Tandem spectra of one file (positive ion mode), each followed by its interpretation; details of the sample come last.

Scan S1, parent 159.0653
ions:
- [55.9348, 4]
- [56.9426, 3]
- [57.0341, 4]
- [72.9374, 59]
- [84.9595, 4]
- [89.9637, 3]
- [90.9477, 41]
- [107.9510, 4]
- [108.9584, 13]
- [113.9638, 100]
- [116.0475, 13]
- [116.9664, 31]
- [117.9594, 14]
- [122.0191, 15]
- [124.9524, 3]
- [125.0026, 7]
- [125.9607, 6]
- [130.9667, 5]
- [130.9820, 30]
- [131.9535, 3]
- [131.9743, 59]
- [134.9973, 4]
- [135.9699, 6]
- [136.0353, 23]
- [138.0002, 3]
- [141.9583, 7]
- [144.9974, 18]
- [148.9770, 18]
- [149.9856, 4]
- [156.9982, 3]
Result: Tentative composition C7H11O4+. This spectrum alone may not be enough to confirm it. Much of the strong signal is not assigned to this ion. Eluted at 0.3 min.

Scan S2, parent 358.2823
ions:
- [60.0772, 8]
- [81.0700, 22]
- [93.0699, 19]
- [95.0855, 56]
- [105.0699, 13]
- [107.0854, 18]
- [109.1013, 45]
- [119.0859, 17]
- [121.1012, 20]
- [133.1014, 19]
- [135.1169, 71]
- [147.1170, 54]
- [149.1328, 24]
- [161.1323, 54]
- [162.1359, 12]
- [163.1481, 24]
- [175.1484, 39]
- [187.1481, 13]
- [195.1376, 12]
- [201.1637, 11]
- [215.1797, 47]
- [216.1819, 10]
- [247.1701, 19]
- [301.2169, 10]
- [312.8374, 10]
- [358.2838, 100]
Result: Unassigned. Eluted at 5.1 min.

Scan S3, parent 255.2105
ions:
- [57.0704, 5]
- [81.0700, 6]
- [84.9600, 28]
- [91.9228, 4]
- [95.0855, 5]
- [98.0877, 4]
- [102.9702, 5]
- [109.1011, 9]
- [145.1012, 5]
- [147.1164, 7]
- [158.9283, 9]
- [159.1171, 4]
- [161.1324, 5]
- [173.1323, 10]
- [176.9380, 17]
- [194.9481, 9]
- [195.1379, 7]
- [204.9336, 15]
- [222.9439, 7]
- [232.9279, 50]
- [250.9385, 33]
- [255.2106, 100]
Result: Tentative composition C19H27+. This spectrum alone may not be enough to confirm it. Much of the strong signal is not assigned to this ion. Eluted at 5.5 min.

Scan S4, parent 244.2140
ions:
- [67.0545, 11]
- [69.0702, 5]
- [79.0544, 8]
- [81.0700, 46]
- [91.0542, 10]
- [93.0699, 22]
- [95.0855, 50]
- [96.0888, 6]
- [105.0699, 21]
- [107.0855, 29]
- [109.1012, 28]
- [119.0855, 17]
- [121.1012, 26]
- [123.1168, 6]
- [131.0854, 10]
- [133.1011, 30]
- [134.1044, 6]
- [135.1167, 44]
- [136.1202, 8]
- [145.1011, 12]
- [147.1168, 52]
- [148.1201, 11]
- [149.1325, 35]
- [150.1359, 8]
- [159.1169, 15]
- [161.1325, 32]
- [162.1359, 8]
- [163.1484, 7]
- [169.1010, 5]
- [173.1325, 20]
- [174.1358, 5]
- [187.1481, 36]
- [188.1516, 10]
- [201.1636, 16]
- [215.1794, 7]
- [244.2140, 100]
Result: Composition C18H27+; not identified further. What was isolated is the M+1 isotope of that ion. Eluted at 5.7 min.

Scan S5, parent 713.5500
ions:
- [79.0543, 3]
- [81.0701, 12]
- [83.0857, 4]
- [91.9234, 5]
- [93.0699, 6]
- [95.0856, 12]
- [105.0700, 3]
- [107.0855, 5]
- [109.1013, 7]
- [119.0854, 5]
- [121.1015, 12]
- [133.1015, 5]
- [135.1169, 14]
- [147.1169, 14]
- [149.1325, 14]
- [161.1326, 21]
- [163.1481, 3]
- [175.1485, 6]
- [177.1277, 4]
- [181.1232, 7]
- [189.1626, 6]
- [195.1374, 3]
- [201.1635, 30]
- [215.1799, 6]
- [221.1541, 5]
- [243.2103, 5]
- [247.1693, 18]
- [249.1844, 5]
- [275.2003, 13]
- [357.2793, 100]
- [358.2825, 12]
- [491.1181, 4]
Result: The ion at 357.2793 would be the monomer if this is a proton-bound dimer. Candidate ion formulas, none certain: C48H73O4+, score 0.63. If right, neutral C48H72O4, [M+H]+. If C48H73O4+: fragments: 357.2793 C24H37O2+, 275.2003 C18H27O2+, 249.1844 C16H25O2+, 247.1693 C16H23O2+, 243.2103 C18H27+, 221.1541 C14H21O2+, 215.1799 C16H23+, 201.1635 C15H21+, 181.1232 C11H17O2+, 175.1485 C13H19+, 161.1326 C12H17+, 149.1325 C11H17+, 147.1169 C11H15+, 135.1169 C10H15+, 133.1015 C10H13+, 121.1015 C9H13+, 119.0854 C9H11+, 109.1013 C8H13+, 107.0855 C8H11+, 95.0856 C7H11+, 93.0699 C7H9+, 83.0857 C6H11+, 81.0701 C6H9+. Eluted at 5.7 min.

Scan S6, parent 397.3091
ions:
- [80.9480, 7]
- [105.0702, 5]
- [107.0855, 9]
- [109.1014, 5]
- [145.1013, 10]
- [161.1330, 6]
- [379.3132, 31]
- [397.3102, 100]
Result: Tentative composition C27H41O2+. This ion alone may not settle the call. Eluted at 5.8 min.

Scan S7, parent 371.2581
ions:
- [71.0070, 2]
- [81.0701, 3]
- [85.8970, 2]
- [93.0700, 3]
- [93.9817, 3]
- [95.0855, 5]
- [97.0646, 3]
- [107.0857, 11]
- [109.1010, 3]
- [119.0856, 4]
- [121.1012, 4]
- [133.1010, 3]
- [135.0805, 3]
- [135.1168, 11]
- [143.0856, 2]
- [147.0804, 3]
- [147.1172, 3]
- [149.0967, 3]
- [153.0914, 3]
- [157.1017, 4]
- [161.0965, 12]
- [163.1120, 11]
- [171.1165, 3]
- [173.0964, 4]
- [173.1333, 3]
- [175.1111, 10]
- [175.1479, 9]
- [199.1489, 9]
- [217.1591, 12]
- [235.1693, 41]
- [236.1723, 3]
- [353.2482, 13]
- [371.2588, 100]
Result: [M+H]+ of C24H34O3, probably 3-oxochola-4,6-dien-24-oate, CC(CCC(=O)O)C1CCC2C3C=CC4=CC(=O)CCC4(C)C3CCC12C. Eluted at 6.2 min.
Structure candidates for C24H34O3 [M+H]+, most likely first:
- 3-oxochola-4,6-dien-24-oate, CC(CCC(=O)O)C1CCC2C3C=CC4=CC(=O)CCC4(C)C3CCC12C 84%
- C=CCC1CC2=CC(=O)CCC2(C)C2CCC3(C)C(CC(=O)O)CCC3C12 3%
- other 13%
Annotated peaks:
- m/z 371.2588 C24H35O3+ precursor
- m/z 353.2482 C24H33O2+ loss of H2O
- m/z 235.1693 C15H23O2+
- m/z 217.1591 C15H21O+
- m/z 199.1489 C15H19+
- m/z 175.1479 C13H19+
- m/z 175.1111 C12H15O+
- m/z 173.1333 C13H17+
- m/z 173.0964 C12H13O+
- m/z 171.1165 C13H15+
- m/z 163.1120 C11H15O+
- m/z 161.0965 C11H13O+
- m/z 157.1017 C12H13+
- m/z 153.0914 C9H13O2+
- m/z 149.0967 C10H13O+
- m/z 147.1172 C11H15+
- m/z 147.0804 C10H11O+
- m/z 143.0856 C11H11+
- m/z 135.1168 C10H15+
- m/z 135.0805 C9H11O+
- m/z 133.1010 C10H13+
- m/z 121.1012 C9H13+
- m/z 119.0856 C9H11+
- m/z 109.1010 C8H13+
- m/z 107.0857 C8H11+
- m/z 97.0646 C6H9O+
- m/z 95.0855 C7H11+
- m/z 93.0700 C7H9+
- m/z 81.0701 C6H9+

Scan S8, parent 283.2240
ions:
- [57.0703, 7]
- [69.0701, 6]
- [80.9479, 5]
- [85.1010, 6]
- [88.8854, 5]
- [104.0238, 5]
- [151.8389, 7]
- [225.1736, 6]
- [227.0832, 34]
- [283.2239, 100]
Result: No confident match or formula. Eluted at 6.7 min.

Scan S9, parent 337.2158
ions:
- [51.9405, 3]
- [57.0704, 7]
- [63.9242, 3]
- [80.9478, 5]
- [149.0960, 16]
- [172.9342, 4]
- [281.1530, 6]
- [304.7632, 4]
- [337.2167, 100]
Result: Mass differences fit C4H8 to 281.1530. Candidate ion formulas, none certain: C23H29O2+, score 0.71. If C23H29O2+: peaks explained: 281.1530 C19H21O2+, 149.0960 C10H13O+, 57.0704 C4H9+. Eluted at 7.6 min.

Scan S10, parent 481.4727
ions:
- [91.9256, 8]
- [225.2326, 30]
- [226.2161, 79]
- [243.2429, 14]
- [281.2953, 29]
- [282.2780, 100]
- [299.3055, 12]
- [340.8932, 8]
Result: Ion C30H61N2O2+, likely [M+H]+ of C30H60N2O2; structure open. Eluted at 9.7 min.
Structure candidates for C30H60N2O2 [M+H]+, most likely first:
- CCCCCCCCCCCCCCCC(=O)NCCNC(=O)CCCCCCCCCCC (in silico) 18%
- other 82%
Annotated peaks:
- m/z 299.3055 C18H39N2O+
- m/z 281.2953 C18H37N2+
- m/z 243.2429 C14H31N2O+
- m/z 226.2161 C14H28NO+
- m/z 225.2326 C14H29N2+

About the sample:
Acquired on: Q Exactive
Preparation in this study: Bile acid standards analysed by reverse-phase C18 UHPLC on a Thermo Q Exactive in positive electrospray mode with MS/MS; sulfadimethoxine internal standard.
Run type: standard
Method: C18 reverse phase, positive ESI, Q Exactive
Project: ONR Primary Bile acids
Accession: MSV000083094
